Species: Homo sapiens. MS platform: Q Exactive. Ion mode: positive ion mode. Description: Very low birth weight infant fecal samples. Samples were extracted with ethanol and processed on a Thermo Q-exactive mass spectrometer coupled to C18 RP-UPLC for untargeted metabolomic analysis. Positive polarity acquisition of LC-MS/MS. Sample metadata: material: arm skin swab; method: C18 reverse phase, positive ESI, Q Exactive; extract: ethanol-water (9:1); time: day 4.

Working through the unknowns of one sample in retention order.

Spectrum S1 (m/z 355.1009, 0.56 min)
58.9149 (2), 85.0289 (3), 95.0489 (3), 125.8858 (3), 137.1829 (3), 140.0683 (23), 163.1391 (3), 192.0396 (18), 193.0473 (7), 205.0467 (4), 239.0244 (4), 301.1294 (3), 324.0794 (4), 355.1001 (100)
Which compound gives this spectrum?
Ion formula C14H20NaO9+; adduct and structure open. A better scan would help confirm this.

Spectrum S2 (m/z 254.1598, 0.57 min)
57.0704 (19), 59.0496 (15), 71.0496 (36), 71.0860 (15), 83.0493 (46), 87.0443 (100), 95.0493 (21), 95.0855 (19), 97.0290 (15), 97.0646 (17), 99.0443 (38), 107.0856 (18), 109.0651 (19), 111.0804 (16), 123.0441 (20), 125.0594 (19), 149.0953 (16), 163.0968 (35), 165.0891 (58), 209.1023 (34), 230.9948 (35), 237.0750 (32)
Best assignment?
Likely formula C10H20O6 ([M+NH4]+, ion C10H24NO6+). A better scan would help confirm this.
Assigned peaks: 57.0704 C4H9+ | 59.0496 C3H7O+ | 71.0496 C4H7O+ | 71.0860 C5H11+ | 83.0493 C5H7O+ | 87.0443 C4H7O2+ | 95.0493 C6H7O+ | 95.0855 C7H11+ | 97.0290 C5H5O2+ | 97.0646 C6H9O+ | 99.0443 C5H7O2+ | 107.0856 C8H11+ | 109.0651 C7H9O+ | 111.0804 C7H11O+ | 123.0441 C7H7O2+ | 125.0594 C7H9O2+ | 163.0968 C7H15O4+ (C3H9NO2 lost) | 209.1023 C8H17O6+ (C2H7N lost)

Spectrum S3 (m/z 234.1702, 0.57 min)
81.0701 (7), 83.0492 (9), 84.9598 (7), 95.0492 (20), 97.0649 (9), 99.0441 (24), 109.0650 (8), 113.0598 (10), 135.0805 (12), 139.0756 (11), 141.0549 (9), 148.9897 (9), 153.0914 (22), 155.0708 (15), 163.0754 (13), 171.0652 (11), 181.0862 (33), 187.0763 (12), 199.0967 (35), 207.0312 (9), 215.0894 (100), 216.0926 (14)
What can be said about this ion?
Likely formula C11H20O4 ([M+NH4]+, ion C11H24NO4+). Much of the strong signal is not assigned to this ion.

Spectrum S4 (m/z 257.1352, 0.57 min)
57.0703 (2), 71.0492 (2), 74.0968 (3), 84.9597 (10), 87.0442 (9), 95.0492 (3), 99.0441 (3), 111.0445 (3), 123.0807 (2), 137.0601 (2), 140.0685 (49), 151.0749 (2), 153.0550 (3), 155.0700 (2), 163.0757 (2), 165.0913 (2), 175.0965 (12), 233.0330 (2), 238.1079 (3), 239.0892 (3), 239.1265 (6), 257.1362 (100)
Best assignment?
Best ion formula, uncertain: C11H22NaO5+. Another ion of the same compound would help confirm this.

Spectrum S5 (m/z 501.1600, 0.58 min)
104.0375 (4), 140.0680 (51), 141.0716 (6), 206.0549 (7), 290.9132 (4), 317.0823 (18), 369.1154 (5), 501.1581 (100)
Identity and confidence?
Ion formula C20H30NaO13+; adduct and structure open. A better scan would help confirm this.

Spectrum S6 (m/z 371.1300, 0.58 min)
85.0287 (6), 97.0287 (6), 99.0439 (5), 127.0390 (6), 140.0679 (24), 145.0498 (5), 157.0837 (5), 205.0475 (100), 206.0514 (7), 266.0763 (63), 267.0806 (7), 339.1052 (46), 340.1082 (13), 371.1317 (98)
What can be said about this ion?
Losses from the precursor: CH4O to 339.1052. Low-mass fragments fit 85.0287 C4H5O2+.

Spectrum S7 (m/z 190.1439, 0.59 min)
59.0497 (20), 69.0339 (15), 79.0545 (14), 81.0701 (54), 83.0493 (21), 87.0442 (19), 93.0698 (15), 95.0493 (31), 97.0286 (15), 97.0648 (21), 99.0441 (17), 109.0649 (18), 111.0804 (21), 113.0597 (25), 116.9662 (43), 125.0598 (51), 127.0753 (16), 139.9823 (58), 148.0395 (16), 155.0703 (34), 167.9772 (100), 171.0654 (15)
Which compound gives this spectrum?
Likely formula C9H16O3 ([M+NH4]+, ion C9H20NO3+). Much of the strong signal is not assigned to this ion.

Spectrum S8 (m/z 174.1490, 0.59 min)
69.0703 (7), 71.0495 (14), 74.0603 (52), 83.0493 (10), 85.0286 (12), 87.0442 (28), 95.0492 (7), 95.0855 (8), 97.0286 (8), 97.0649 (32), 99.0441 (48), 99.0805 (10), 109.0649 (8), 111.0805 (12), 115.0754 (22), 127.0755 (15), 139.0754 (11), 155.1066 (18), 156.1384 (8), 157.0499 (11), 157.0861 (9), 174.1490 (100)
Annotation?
[M+H]+ of C9H19NO2; best candidate, uncertain: CC1(C)CC(O)CC(C)(C)N1O.
Assigned peaks: 69.0703 C5H9+ | 71.0495 C4H7O+ | 74.0603 C3H8NO+ | 83.0493 C5H7O+ (C4H13NO lost) | 85.0286 C4H5O2+ (C5H15N lost) | 87.0442 C4H7O2+ (C5H13N lost) | 95.0492 C6H7O+ (C3H13NO lost) | 95.0855 C7H11+ (C2H9NO2 lost) | 97.0649 C6H9O+ (C3H11NO lost) | 99.0805 C6H11O+ (C3H9NO lost) | 111.0805 C7H11O+ (C2H9NO lost) | 115.0754 C6H11O2+ (C3H9N lost) | 156.1384 C9H18NO+ (H2O lost) | 174.1490 C9H20NO2+ precursor
Ranked candidates for C9H19NO2 [M+H]+: CC1(C)CC(O)CC(C)(C)N1O: 55% | 3,3,7,7-tetramethyloxazepan-5-ol, CC1(C)CC(O)CC(C)(C)ON1: 3% | other: 42%

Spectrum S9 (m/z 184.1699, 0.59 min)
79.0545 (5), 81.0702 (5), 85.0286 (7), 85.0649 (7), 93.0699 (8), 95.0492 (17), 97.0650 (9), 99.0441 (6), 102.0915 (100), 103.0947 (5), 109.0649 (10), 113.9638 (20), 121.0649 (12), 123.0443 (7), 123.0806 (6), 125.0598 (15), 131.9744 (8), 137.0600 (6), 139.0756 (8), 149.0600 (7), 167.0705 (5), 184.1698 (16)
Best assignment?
Likely formula C11H21NO ([M+H]+, ion C11H22NO+).
Assigned peaks: 79.0545 C6H7+ | 81.0702 C6H9+ | 85.0649 C5H9O+ (C6H13N lost) | 93.0699 C7H9+ (C4H13NO lost) | 95.0492 C6H7O+ (C5H15N lost) | 97.0650 C6H9O+ (C5H13N lost) | 102.0915 C5H12NO+ (C6H10 lost) | 184.1698 C11H22NO+ precursor

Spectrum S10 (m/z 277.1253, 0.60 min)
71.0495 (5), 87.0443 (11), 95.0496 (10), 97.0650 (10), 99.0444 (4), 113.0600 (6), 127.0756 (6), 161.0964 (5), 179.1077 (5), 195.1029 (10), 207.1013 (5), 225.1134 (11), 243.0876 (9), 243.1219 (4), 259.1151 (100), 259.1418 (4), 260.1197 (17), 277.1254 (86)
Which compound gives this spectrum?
Best ion formula, uncertain: C10H22NaO7+. A better scan would help confirm this.
Assigned peaks: 71.0495 C4H7O+ | 87.0443 C4H7O2+ | 95.0496 C6H7O+ | 97.0650 C6H9O+ | 99.0444 C5H7O2+ | 113.0600 C6H9O2+ | 127.0756 C7H11O2+ | 259.1151 C10H20NaO6+ (H2O lost) | 277.1254 C10H22NaO7+ precursor

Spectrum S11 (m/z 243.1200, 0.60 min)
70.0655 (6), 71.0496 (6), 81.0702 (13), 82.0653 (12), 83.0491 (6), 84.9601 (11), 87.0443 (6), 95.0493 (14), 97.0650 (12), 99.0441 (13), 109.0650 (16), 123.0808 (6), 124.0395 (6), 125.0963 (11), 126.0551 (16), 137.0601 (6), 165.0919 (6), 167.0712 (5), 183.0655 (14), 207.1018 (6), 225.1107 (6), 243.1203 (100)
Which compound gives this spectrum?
Losses from the precursor: H2O to 225.1107. Low-mass fragments fit 87.0443 C4H7O2+, 82.0653 C5H8N+, 81.0702 C6H9+, 71.0496 C4H7O+.

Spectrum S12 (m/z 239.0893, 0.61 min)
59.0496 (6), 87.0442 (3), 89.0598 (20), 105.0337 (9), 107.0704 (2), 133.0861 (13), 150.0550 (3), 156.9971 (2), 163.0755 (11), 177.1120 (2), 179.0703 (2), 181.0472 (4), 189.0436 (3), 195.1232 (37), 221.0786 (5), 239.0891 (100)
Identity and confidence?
Best ion formula, uncertain: C10H16NaO5+. A better scan would help confirm this.
Assigned peaks: 59.0496 C3H7O+ | 87.0442 C4H7O2+ | 89.0598 C4H9O2+ | 105.0337 C7H5O+ | 107.0704 C4H11O3+ | 133.0861 C6H13O3+ | 163.0755 C10H11O2+ (H5NaO3 lost) | 179.0703 C10H11O3+ (H5NaO2 lost) | 181.0472 C7H10NaO4+ (C3H6O lost) | 221.0786 C10H14NaO4+ (H2O lost) | 239.0891 C10H16NaO5+ precursor

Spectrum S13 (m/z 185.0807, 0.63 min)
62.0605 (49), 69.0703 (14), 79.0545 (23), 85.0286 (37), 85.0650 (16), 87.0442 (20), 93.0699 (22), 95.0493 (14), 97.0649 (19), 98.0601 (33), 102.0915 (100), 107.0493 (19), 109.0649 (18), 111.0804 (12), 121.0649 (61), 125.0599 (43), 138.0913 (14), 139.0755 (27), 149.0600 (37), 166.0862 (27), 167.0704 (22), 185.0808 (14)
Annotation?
Ion formula C9H13O4+; adduct and structure open.
Assigned peaks: 69.0703 C5H9+ | 79.0545 C6H7+ | 85.0286 C4H5O2+ | 85.0650 C5H9O+ | 87.0442 C4H7O2+ (C5H6O2 lost) | 93.0699 C7H9+ (C2H4O4 lost) | 95.0493 C6H7O+ (C3H6O3 lost) | 97.0649 C6H9O+ (C3H4O3 lost) | 107.0493 C7H7O+ (C2H6O3 lost) | 109.0649 C7H9O+ (C2H4O3 lost) | 111.0804 C7H11O+ (C2H2O3 lost) | 121.0649 C8H9O+ (CH2O2 + H2O lost) | 125.0599 C7H9O2+ (C2H4O2 lost) | 139.0755 C8H11O2+ (CH2O2 lost) | 149.0600 C9H9O2+ (2 H2O lost) | 167.0704 C9H11O3+ (H2O lost) | 185.0808 C9H13O4+ precursor

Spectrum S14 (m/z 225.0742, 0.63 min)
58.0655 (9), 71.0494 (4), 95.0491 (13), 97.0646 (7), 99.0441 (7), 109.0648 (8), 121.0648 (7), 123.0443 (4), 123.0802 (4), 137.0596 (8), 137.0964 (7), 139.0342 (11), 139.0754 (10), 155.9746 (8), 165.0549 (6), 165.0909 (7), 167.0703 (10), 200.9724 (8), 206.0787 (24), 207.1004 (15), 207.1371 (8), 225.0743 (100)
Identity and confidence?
Likely formula C9H14O5 ([M+Na]+, ion C9H14NaO5+). A better scan would help confirm this.
Assigned peaks: 71.0494 C4H7O+ | 95.0491 C6H7O+ | 97.0646 C6H9O+ | 99.0441 C5H7O2+ | 109.0648 C7H9O+ | 121.0648 C8H9O+ | 123.0443 C7H7O2+ | 137.0596 C8H9O2+ (CH5NaO3 lost) | 139.0754 C8H11O2+ (CH3NaO3 lost) | 165.0549 C9H9O3+ (H5NaO2 lost) | 167.0703 C9H11O3+ (H3NaO2 lost) | 225.0743 C9H14NaO5+ precursor

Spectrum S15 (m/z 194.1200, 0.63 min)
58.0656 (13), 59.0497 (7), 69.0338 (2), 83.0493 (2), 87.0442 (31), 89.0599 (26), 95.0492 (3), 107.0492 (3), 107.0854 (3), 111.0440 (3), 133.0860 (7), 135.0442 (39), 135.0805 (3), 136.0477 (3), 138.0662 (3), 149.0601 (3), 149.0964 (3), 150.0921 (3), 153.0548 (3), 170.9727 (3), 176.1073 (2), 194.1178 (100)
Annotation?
Likely formula C11H15NO2 ([M+H]+, ion C11H16NO2+).
Assigned peaks: 58.0656 C3H8N+ | 59.0497 C3H7O+ | 69.0338 C4H5O+ | 83.0493 C5H7O+ | 87.0442 C4H7O2+ | 95.0492 C6H7O+ (C5H9NO lost) | 107.0492 C7H7O+ (C4H9NO lost) | 107.0854 C8H11+ (C3H5NO2 lost) | 111.0440 C6H7O2+ (C5H9N lost) | 135.0442 C8H7O2+ (C3H9N lost) | 135.0805 C9H11O+ (C2H5NO lost) | 149.0601 C9H9O2+ (C2H7N lost) | 149.0964 C10H13O+ (CH3NO lost) | 150.0921 C9H12NO+ (C2H4O lost) | 176.1073 C11H14NO+ (H2O lost) | 194.1178 C11H16NO2+ precursor

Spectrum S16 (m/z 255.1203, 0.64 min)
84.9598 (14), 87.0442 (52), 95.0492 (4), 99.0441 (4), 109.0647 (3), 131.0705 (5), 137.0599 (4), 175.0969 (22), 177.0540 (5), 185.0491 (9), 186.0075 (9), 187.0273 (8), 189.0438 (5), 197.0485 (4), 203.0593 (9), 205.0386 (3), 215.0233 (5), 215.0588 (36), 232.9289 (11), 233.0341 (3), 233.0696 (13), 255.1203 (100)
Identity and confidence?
Best ion formula, uncertain: C11H20NaO5+. A better scan would help confirm this.

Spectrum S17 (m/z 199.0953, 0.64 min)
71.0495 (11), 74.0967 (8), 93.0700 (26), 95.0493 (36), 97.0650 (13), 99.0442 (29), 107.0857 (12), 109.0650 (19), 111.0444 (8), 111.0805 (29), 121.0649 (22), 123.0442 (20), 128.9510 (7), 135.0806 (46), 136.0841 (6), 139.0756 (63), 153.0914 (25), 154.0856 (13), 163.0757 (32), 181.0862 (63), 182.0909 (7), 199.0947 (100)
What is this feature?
Low-mass fragments fit 111.0444 C6H7O2+, 107.0857 C8H11+, 93.0700 C7H9+, 71.0495 C4H7O+.

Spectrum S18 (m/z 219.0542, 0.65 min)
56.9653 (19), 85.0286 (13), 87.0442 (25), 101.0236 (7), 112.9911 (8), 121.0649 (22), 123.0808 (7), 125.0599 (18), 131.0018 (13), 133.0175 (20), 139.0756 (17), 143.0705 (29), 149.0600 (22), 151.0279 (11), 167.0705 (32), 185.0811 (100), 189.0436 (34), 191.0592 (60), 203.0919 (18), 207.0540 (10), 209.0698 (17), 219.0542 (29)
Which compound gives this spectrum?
Likely calcium adduct ion: CaC7H15O5+. A better scan would help confirm this.

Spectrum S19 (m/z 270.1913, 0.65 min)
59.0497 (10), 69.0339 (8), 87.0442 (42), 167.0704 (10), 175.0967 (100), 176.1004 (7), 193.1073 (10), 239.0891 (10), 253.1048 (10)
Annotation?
Best ion formula, uncertain: C11H28NO6+.
Assigned peaks: 59.0497 C3H7O+ | 69.0339 C4H5O+ | 87.0442 C4H7O2+ | 175.0967 C8H15O4+ (C3H13NO2 lost) | 193.1073 C8H17O5+ (C3H11NO lost)

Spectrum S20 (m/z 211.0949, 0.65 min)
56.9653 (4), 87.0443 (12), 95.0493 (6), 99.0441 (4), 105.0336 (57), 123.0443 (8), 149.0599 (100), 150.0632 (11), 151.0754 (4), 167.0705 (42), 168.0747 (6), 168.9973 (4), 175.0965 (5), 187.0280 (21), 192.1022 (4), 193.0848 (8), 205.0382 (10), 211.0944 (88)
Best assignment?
Best ion formula, uncertain: C9H16NaO4+. Another ion of the same compound would help confirm this.

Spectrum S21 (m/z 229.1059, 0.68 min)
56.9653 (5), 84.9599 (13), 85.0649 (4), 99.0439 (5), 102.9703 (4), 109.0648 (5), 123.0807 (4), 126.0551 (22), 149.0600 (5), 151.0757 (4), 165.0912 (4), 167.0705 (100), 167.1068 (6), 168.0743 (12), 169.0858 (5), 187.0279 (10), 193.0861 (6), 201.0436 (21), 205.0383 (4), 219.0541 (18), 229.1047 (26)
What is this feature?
Likely formula C11H16O5 ([M+H]+, ion C11H17O5+). A better scan would help confirm this.
Assigned peaks: 85.0649 C5H9O+ | 99.0439 C5H7O2+ | 109.0648 C7H9O+ | 149.0600 C9H9O2+ (C2H8O3 lost) | 151.0757 C9H11O2+ (C2H6O3 lost) | 165.0912 C10H13O2+ (CH2O2 + H2O lost) | 167.0705 C9H11O3+ (C2H6O2 lost) | 167.1068 C10H15O2+ (CH2O3 lost) | 169.0858 C9H13O3+ (C2H4O2 lost) | 193.0861 C11H13O3+ (2 H2O lost) | 229.1047 C11H17O5+ precursor

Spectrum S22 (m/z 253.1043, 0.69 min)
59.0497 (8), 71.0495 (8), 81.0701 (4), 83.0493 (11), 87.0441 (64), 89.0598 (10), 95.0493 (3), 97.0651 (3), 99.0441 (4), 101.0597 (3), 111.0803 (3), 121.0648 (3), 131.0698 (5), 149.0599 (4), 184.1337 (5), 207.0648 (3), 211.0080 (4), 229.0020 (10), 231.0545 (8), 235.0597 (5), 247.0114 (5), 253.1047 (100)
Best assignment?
Best ion formula, uncertain: C11H18NaO5+. Another ion of the same compound would help confirm this.
Assigned peaks: 59.0497 C3H7O+ | 71.0495 C4H7O+ | 81.0701 C6H9+ | 83.0493 C5H7O+ | 87.0441 C4H7O2+ | 89.0598 C4H9O2+ | 95.0493 C6H7O+ | 97.0651 C6H9O+ | 99.0441 C5H7O2+ | 101.0597 C5H9O2+ | 111.0803 C7H11O+ | 121.0648 C8H9O+ | 131.0698 C6H11O3+ | 149.0599 C9H9O2+ | 253.1047 C11H18NaO5+ precursor
